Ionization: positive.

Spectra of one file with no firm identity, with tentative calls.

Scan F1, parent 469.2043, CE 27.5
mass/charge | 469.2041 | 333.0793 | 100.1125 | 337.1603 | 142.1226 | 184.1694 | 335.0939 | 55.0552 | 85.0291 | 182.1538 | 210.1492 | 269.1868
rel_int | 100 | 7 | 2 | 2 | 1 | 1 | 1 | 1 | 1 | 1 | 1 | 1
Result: By mass alone: 142.1226 C8H16NO+, 100.1125 C6H14N+, 85.0291 C4H5O2+.

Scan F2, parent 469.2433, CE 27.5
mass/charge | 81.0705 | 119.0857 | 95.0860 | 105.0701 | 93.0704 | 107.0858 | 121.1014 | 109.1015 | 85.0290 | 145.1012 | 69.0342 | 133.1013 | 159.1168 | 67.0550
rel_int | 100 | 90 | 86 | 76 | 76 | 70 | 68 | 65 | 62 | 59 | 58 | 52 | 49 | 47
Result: Likely formula C24H36O9 ([M+H]+, ion C24H37O9+). (p = 0.81).
Peak assignments: 67.0550 C5H7+; 69.0342 C4H5O+; 81.0705 C6H9+; 85.0290 C4H5O2+; 93.0704 C7H9+; 95.0860 C7H11+; 105.0701 C8H9+; 107.0858 C8H11+; 109.1015 C8H13+; 119.0857 C9H11+; 121.1014 C9H13+; 133.1013 C10H13+; 145.1012 C11H13+; 159.1168 C12H15+

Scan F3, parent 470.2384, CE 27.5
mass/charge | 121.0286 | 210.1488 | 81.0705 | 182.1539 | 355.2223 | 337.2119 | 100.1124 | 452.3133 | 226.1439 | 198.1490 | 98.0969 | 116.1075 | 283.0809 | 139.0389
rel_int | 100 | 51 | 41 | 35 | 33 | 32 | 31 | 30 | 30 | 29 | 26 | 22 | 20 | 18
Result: Ion formula probably C23H36NO9+. (p = 0.63).
Peak assignments: 81.0705 C6H9+; 98.0969 C6H12N+; 100.1124 C6H14N+; 116.1075 C6H14NO+; 121.0286 C7H5O2+; 139.0389 C7H7O3+; 182.1539 C11H20NO+; 198.1490 C11H20NO2+; 210.1488 C12H20NO2+; 226.1439 C12H20NO3+; 283.0809 C13H15O7+

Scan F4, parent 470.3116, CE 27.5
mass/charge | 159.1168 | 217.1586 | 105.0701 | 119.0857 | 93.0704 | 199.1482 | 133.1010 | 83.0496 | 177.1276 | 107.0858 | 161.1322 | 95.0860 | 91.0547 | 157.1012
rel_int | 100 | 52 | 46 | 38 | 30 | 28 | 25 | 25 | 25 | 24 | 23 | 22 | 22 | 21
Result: Ion formula probably C25H44NO7+. (p = 0.79).
Peak assignments: 83.0496 C5H7O+; 91.0547 C7H7+; 93.0704 C7H9+; 95.0860 C7H11+; 105.0701 C8H9+; 107.0858 C8H11+; 119.0857 C9H11+; 133.1010 C10H13+; 157.1012 C12H13+; 159.1168 C12H15+; 161.1322 C12H17+; 177.1276 C12H17O+; 199.1482 C15H19+; 217.1586 C15H21O+

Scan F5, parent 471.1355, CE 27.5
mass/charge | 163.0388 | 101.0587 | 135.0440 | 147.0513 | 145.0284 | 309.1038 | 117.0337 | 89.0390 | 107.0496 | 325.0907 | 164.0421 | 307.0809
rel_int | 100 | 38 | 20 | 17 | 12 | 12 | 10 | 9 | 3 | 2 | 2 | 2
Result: By mass alone: 89.0390 C7H5+. Candidate ion formulas, none certain: C18H23N4O11+, score 0.46.

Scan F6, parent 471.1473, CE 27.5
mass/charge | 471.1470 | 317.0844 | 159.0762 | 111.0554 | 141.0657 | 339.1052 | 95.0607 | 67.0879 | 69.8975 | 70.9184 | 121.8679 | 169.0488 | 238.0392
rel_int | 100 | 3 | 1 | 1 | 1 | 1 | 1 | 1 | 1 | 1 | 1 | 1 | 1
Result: Losses from the precursor: C5H8O4 to 339.1052. By mass alone: 159.0762 C6H11N2O3+, 141.0657 C6H9N2O2+, 111.0554 C5H7N2O+, 95.0607 C5H7N2+. Candidate ion formulas, none certain: C17H23N6O10+, score 0.15.

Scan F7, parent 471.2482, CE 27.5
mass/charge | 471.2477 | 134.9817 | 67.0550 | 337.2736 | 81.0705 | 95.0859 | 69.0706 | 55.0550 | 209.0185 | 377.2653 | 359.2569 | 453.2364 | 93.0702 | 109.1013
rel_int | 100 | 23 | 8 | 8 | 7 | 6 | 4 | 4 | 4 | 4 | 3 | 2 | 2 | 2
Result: Tentatively CCCCCC=CCC=CCCCCCCCC(=O)OCC(O)COP(=O)(O)OC or a related isomer (C22H41O7P, [M+Na]+). (p = 0.57).
Peak assignments: 55.0550 C4H7+; 67.0550 C5H7+; 69.0706 C5H9+; 81.0705 C6H9+; 93.0702 C7H9+; 95.0859 C7H11+; 109.1013 C8H13+; 134.9817 CH5NaO4P+; 209.0185 C4H11NaO6P+; 337.2736 C21H37O3+; 359.2569 C21H36NaO3+; 471.2477 C22H41NaO7P+ (precursor)
Ranked candidates for C22H41O7P [M+Na]+: CCCCCC=CCC=CCCCCCCCC(=O)OCC(O)COP(=O)(O)OC 57%; CCCCCC=CCC=CCCCCCCCC(=O)OC(CO)COP(=O)(O)OC (in silico) 4%; not listed 39%

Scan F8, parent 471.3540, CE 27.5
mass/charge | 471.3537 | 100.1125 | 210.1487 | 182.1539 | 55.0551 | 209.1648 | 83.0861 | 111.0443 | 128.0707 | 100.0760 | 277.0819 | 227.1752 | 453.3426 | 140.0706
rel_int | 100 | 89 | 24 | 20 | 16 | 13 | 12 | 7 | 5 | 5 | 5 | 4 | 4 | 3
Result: Tentatively NCCCCCCNC(=O)CCCCC(=O)NCCCCCCNC(=O)CCCCC(=O)O (C24H46N4O5, [M+H]+). (p = 0.63).
Peak assignments: 55.0551 C4H7+; 83.0861 C6H11+; 100.0760 C5H10NO+; 100.1125 C6H14N+; 111.0443 C6H7O2+; 128.0707 C6H10NO2+; 182.1539 C11H20NO+; 209.1648 C12H21N2O+; 210.1487 C12H20NO2+; 227.1752 C12H23N2O2+; 471.3537 C24H47N4O5+ (precursor)
Ranked candidates for C24H46N4O5 [M+H]+: NCCCCCCNC(=O)CCCCC(=O)NCCCCCCNC(=O)CCCCC(=O)O 63%; not listed 37%

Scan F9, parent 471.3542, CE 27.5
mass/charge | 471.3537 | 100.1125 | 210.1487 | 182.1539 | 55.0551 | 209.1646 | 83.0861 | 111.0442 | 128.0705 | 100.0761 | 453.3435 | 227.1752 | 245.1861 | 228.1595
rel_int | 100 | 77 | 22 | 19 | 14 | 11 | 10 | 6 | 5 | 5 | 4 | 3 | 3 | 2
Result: Tentatively NCCCCCCNC(=O)CCCCC(=O)NCCCCCCNC(=O)CCCCC(=O)O (C24H46N4O5, [M+H]+). (p = 0.64).
Peak assignments: 55.0551 C4H7+; 83.0861 C6H11+; 100.0761 C5H10NO+; 100.1125 C6H14N+; 111.0442 C6H7O2+; 128.0705 C6H10NO2+; 182.1539 C11H20NO+; 209.1646 C12H21N2O+; 210.1487 C12H20NO2+; 227.1752 C12H23N2O2+; 453.3435 C24H45N4O4+ loss of H2O; 471.3537 C24H47N4O5+ (precursor)
Ranked candidates for C24H46N4O5 [M+H]+: NCCCCCCNC(=O)CCCCC(=O)NCCCCCCNC(=O)CCCCC(=O)O 64%; not listed 36%

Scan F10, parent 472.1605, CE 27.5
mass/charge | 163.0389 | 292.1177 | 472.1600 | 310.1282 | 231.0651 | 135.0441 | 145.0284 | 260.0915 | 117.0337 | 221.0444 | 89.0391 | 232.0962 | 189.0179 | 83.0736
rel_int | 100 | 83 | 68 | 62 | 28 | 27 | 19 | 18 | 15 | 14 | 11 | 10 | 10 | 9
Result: Likely formula C24H25NO9 ([M+H]+, ion C24H26NO9+). (p = 0.71).
Peak assignments: 89.0391 C7H5+; 117.0337 C8H5O+; 135.0441 C8H7O2+; 145.0284 C9H5O2+; 163.0389 C9H7O3+; 221.0444 C11H9O5+; 231.0651 C13H11O4+; 232.0962 C13H14NO3+; 260.0915 C14H14NO4+; 292.1177 C15H18NO5+; 310.1282 C15H20NO6+; 472.1600 C24H26NO9+ (precursor)

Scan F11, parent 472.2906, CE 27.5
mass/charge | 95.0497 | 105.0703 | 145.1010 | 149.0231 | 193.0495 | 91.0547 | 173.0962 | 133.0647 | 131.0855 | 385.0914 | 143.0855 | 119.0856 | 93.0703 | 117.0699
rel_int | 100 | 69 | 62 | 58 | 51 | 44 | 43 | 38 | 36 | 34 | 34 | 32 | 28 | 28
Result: Ion formula probably C24H42NO8+. (p = 0.63).
Peak assignments: 91.0547 C7H7+; 93.0703 C7H9+; 95.0497 C6H7O+; 105.0703 C8H9+; 117.0699 C9H9+; 119.0856 C9H11+; 131.0855 C10H11+; 133.0647 C9H9O+; 143.0855 C11H11+; 145.1010 C11H13+; 149.0231 C8H5O3+; 173.0962 C12H13O+; 193.0495 C10H9O4+

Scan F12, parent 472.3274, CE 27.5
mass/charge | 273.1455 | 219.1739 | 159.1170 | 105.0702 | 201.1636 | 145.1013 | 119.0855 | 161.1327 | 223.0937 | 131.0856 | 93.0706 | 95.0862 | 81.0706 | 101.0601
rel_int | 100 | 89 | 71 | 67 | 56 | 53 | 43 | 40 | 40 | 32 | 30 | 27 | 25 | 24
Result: Likely formula C25H42O7 ([M+NH4]+, ion C25H46NO7+). (p = 0.98).
Peak assignments: 81.0706 C6H9+; 93.0706 C7H9+; 95.0862 C7H11+; 101.0601 C5H9O2+; 105.0702 C8H9+; 119.0855 C9H11+; 131.0856 C10H11+; 145.1013 C11H13+; 159.1170 C12H15+; 161.1327 C12H17+; 201.1636 C15H21+; 219.1739 C15H23O+
Ranked candidates for C25H42O7 [M+NH4]+: CC1=CCCC2(C)OC2C(OC(=O)C(C)C(C)O)C(C(C)C)C(OC(=O)C(C)C(C)O)C1 (in silico) 11%; not listed 89%

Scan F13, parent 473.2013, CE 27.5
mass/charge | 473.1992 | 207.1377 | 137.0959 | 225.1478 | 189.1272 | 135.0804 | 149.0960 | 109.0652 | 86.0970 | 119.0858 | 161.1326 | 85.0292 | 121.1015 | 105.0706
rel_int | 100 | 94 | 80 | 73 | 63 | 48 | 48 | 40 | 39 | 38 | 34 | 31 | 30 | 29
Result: Losses from the precursor: C12H20O10 to 149.0960. By mass alone: 161.1326 C12H17+, 149.0960 C10H13O+, 137.0959 C9H13O+, 135.0804 C9H11O+, 121.1015 C9H13+, 119.0858 C9H11+, 109.0652 C7H9O+, 86.0970 C5H12N+.

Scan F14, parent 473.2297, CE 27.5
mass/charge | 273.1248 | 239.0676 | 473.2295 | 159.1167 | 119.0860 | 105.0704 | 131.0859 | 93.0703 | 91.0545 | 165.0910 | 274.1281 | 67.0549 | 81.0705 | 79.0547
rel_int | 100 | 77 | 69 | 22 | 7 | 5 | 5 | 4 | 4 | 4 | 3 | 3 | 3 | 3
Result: By mass alone: 159.1167 C12H15+, 119.0860 C9H11+, 105.0704 C8H9+.

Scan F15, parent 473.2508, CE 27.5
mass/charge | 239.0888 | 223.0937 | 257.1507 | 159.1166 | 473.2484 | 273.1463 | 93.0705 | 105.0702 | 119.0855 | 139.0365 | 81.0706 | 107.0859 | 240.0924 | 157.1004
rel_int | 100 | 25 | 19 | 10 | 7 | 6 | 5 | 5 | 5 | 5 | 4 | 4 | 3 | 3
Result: By mass alone: 159.1166 C12H15+, 105.0702 C8H9+, 93.0705 C7H9+.

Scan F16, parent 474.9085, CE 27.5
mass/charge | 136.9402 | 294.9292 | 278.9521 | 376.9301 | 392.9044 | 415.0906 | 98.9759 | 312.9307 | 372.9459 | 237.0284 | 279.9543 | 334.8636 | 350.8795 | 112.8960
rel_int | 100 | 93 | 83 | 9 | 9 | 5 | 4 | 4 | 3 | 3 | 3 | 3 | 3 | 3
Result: Reads as inorganic or metal-containing ion. (p = 0.80)

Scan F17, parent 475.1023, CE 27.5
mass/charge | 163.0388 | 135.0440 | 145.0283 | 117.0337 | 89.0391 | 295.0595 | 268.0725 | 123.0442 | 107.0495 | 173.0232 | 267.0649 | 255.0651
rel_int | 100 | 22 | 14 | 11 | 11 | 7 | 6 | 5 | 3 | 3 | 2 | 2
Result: Ion formula probably C26H19O9+. (p = 0.75).
Peak assignments: 89.0391 C7H5+; 117.0337 C8H5O+; 123.0442 C7H7O2+; 135.0440 C8H7O2+; 145.0283 C9H5O2+; 163.0388 C9H7O3+; 295.0595 C17H11O5+

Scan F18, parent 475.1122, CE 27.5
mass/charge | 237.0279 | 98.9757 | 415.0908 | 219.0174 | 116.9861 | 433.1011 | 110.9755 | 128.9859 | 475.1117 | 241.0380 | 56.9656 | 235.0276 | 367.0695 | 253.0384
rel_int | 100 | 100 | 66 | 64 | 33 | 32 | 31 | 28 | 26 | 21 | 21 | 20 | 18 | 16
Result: Likely calcium adduct ion: CaC18H27O12+. (p = 0.82)

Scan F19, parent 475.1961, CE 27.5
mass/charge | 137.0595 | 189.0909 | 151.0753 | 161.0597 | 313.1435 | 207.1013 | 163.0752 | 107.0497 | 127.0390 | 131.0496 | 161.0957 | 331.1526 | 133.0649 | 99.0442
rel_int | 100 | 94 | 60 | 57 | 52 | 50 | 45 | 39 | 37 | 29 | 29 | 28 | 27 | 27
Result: Ion formula probably C25H31O9+. (p = 0.79).
Peak assignments: 99.0442 C5H7O2+; 107.0497 C7H7O+; 127.0390 C6H7O3+; 131.0496 C9H7O+; 133.0649 C9H9O+; 137.0595 C8H9O2+; 151.0753 C9H11O2+; 161.0597 C10H9O2+; 161.0957 C11H13O+; 163.0752 C10H11O2+; 189.0909 C12H13O2+; 207.1013 C12H15O3+; 313.1435 C19H21O4+

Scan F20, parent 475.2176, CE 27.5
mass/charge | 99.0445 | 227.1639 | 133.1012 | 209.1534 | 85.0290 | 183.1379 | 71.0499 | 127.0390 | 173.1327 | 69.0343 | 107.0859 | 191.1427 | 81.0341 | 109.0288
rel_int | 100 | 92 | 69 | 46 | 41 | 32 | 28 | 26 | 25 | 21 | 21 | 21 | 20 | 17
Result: Likely formula C22H34O11 ([M+H]+, ion C22H35O11+). (p = 0.82).
Peak assignments: 69.0343 C4H5O+; 71.0499 C4H7O+; 81.0341 C5H5O+; 85.0290 C4H5O2+; 99.0445 C5H7O2+; 107.0859 C8H11+; 109.0288 C6H5O2+; 127.0390 C6H7O3+; 133.1012 C10H13+; 173.1327 C13H17+; 183.1379 C11H19O2+; 191.1427 C13H19O+; 209.1534 C13H21O2+; 227.1639 C13H23O3+

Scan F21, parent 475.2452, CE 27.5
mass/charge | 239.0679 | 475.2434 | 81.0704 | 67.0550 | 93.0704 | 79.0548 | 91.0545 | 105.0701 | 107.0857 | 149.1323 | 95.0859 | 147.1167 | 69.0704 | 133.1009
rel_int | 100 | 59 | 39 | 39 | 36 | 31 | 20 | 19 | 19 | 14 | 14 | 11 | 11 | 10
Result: By mass alone: 149.1323 C11H17+, 147.1167 C11H15+, 133.1009 C10H13+, 107.0857 C8H11+, 105.0701 C8H9+, 95.0859 C7H11+, 93.0704 C7H9+, 91.0545 C7H7+, 81.0704 C6H9+, 79.0548 C6H7+, 69.0704 C5H9+.

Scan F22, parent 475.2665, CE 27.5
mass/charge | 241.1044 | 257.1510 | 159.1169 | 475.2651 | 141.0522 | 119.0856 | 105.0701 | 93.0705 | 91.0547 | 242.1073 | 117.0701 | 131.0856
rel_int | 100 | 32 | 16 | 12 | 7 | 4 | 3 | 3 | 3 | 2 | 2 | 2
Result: Ion formula probably C25H40NaO7+. (p = 0.64).
Peak assignments: 141.0522 C5H10NaO3+; 159.1169 C12H15+; 241.1044 C10H18NaO5+; 257.1510 C15H22NaO2+; 475.2651 C25H40NaO7+ (precursor)

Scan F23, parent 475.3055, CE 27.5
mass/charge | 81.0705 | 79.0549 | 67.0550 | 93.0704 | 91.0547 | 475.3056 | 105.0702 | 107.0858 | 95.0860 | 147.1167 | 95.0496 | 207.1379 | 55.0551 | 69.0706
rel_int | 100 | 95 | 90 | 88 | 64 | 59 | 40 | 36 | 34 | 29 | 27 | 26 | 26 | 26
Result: Ion formula probably C28H43O6+. (p = 0.59).
Peak assignments: 55.0551 C4H7+; 67.0550 C5H7+; 69.0706 C5H9+; 79.0549 C6H7+; 81.0705 C6H9+; 91.0547 C7H7+; 93.0704 C7H9+; 95.0496 C6H7O+; 95.0860 C7H11+; 105.0702 C8H9+; 107.0858 C8H11+; 147.1167 C11H15+; 207.1379 C13H19O2+; 475.3056 C28H43O6+ (precursor)

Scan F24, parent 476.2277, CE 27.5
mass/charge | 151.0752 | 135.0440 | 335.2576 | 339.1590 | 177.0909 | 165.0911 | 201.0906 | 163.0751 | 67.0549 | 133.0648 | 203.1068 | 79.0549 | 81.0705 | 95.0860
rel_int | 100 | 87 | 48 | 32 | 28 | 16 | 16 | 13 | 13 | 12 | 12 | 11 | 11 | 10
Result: Tentatively COc1ccc(CC(COC(C)=O)C(COC(C)=O)Cc2ccc3c(c2)OCO3)cc1OC (C25H30O8, [M+NH4]+). Class: Dibenzylbutane lignans. (p = 0.58).
Peak assignments: 67.0549 C5H7+; 79.0549 C6H7+; 81.0705 C6H9+; 95.0860 C7H11+; 133.0648 C9H9O+; 135.0440 C8H7O2+; 151.0752 C9H11O2+; 163.0751 C10H11O2+; 165.0911 C10H13O2+; 177.0909 C11H13O2+; 201.0906 C13H13O2+; 203.1068 C13H15O2+; 339.1590 C21H23O4+
Ranked candidates for C25H30O8 [M+NH4]+: COc1ccc(CC(COC(C)=O)C(COC(C)=O)Cc2ccc3c(c2)OCO3)cc1OC 58%; not listed 42%

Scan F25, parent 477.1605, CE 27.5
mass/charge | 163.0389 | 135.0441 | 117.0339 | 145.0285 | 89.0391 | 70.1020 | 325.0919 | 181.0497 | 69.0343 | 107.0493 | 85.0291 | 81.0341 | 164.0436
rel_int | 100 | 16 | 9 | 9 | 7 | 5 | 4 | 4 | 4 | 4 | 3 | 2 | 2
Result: Tentatively O=C(C=Cc1ccc(O)c(O)c1)OCC1OC(OCC(O)C(O)C(O)CO)C(O)C(O)C1O or a related isomer (C20H28O13, [M+H]+). (p = 0.65).
Peak assignments: 89.0391 C7H5+; 117.0339 C8H5O+; 135.0441 C8H7O2+; 145.0285 C9H5O2+; 163.0389 C9H7O3+; 181.0497 C9H9O4+; 325.0919 C15H17O8+
Ranked candidates for C20H28O13 [M+H]+: O=C(C=Cc1ccc(O)c(O)c1)OCC1OC(OCC(O)C(O)C(O)CO)C(O)C(O)C1O 65%; not listed 35%

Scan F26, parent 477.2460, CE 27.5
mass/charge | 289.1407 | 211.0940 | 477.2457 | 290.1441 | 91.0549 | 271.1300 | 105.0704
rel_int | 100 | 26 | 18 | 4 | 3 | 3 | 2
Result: Ion formula probably C24H38NaO8+. (p = 0.58).
Peak assignments: 211.0940 C9H16NaO4+; 289.1407 C15H22NaO4+; 477.2457 C24H38NaO8+ (precursor)

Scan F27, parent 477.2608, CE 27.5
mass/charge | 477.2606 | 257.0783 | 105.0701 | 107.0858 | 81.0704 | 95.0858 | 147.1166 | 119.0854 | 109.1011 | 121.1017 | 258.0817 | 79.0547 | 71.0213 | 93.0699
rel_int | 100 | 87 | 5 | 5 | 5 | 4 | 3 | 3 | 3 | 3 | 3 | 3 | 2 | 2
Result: By mass alone: 107.0858 C8H11+, 105.0701 C8H9+, 81.0704 C6H9+. Candidate ion formulas, none certain: C28H38NaO5+, score 0.10.

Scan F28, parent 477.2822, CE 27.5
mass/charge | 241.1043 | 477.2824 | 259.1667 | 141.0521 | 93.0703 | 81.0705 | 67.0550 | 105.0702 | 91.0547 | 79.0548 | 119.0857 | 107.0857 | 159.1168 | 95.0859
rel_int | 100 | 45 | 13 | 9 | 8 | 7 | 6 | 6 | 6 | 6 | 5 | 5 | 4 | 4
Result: By mass alone: 105.0702 C8H9+, 93.0703 C7H9+, 91.0547 C7H7+, 81.0705 C6H9+, 79.0548 C6H7+. Candidate ion formulas, none certain: C25H42NaO7+, score 0.25.

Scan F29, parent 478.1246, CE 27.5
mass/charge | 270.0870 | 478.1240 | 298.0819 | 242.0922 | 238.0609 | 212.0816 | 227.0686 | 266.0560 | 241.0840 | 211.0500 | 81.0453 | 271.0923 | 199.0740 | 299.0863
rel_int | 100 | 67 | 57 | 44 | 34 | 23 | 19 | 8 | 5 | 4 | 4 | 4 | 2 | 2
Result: Candidate ion formulas, none certain: C24H20N3O8+, score 0.47.
